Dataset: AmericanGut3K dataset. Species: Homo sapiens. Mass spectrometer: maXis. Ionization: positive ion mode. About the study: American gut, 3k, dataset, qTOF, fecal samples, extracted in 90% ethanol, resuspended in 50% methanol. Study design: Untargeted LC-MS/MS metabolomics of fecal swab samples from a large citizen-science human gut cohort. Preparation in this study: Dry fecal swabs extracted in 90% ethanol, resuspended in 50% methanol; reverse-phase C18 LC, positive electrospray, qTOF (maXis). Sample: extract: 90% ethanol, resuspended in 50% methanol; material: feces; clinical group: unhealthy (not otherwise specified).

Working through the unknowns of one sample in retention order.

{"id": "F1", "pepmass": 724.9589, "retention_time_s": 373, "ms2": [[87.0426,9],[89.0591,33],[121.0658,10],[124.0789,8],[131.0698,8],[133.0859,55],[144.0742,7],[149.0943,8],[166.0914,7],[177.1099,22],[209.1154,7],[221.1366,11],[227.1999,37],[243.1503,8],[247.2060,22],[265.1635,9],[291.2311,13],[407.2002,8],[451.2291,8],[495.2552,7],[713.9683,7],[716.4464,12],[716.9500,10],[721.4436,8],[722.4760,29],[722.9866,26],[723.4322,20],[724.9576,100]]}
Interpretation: Low-mass fragments fit 133.0859 C6H13O3+, 89.0591 C4H9O2+. Often a marker: 133.0859 (polyethylene glycol unit), 89.0591 (polyethylene glycol unit); isomers are possible.

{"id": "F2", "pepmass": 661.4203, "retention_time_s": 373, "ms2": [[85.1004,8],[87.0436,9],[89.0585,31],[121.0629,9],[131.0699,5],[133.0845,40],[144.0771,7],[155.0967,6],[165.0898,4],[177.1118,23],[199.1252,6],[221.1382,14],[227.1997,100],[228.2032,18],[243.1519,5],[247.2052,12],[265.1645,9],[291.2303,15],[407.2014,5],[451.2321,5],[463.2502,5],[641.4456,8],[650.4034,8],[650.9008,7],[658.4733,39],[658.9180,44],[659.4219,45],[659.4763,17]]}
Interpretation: Low-mass fragments fit 89.0585 C4H9O2+, 87.0436 C4H7O2+, 85.1004 C6H13+. Often a marker: 89.0585 (polyethylene glycol unit); isomers are possible.

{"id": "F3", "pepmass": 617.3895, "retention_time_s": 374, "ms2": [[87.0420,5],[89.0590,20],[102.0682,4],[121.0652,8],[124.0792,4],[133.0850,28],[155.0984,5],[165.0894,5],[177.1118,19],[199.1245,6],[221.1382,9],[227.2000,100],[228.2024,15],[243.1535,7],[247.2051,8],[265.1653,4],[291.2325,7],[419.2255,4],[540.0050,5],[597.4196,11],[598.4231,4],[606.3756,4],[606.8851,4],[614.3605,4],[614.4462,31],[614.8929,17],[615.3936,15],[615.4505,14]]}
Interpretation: Low-mass fragments fit 121.0652 C8H9O+, 89.0590 C4H9O2+. Often a marker: 89.0590 (polyethylene glycol unit); isomers are possible.

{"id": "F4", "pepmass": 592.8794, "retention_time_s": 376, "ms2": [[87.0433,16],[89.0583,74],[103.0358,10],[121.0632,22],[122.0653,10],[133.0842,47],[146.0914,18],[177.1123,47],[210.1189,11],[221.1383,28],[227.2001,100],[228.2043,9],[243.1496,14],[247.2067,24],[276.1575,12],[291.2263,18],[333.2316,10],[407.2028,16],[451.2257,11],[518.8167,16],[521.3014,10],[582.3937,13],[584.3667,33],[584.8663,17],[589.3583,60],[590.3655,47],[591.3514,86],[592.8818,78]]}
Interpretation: Low-mass fragments fit 146.0914 C5H12N3O2+, 87.0433 C4H7O2+.

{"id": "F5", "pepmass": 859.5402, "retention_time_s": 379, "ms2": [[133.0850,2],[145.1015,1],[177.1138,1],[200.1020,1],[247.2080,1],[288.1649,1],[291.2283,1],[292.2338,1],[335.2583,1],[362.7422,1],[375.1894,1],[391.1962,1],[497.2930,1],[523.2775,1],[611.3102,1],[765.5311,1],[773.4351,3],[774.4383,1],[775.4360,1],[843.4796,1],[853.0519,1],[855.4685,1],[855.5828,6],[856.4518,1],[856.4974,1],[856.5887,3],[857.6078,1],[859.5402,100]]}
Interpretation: Best ion formula, uncertain: C43H80NaO15+. A better scan would help confirm this.

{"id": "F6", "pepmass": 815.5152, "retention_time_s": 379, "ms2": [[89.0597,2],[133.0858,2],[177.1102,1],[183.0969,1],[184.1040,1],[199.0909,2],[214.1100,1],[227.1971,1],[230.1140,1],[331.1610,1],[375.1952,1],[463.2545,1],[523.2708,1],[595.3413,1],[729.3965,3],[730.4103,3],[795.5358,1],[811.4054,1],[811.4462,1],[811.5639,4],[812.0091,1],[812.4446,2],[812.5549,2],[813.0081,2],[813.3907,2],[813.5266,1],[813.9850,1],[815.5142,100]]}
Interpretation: Best ion formula, uncertain: C41H76NaO14+. Another ion of the same compound would help confirm this.

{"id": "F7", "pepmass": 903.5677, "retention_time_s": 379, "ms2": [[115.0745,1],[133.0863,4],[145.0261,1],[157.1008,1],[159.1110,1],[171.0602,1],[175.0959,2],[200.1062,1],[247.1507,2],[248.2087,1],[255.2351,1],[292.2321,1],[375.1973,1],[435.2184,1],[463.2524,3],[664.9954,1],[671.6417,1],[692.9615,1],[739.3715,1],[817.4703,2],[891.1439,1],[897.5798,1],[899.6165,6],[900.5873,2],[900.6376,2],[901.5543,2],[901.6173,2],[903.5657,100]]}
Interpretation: Best ion formula, uncertain: C45H84NaO16+. Another ion of the same compound would help confirm this.

{"id": "F8", "pepmass": 467.2627, "retention_time_s": 379, "ms2": [[85.0618,4],[89.0564,2],[93.0698,5,"C7H9+"],[95.0852,4,"C7H11+"],[107.0851,3,"C8H11+"],[121.0634,3],[121.0987,7],[135.1194,2],[173.0789,5,"C6H14NaO4+"],[186.1260,5],[203.0731,2],[205.1927,5],[215.1461,2],[227.1983,8],[228.2072,10],[235.1343,2],[287.1925,3],[347.2177,12,"C19H32NaO4+"],[348.2196,5],[366.1657,3,"C17H27NaO7+•"],[366.2246,3],[405.2622,5,"C22H38NaO5+ (CH2O3 lost)"],[407.2390,22,"C21H36NaO6+ (C2H4O2 lost)"],[408.2410,6],[464.3097,6],[464.7887,4],[465.2805,8],[467.2626,100,"precursor"]]}
Interpretation: Best ion formula, uncertain: C23H40NaO8+. A better scan would help confirm this. Estimated probability 0.83.
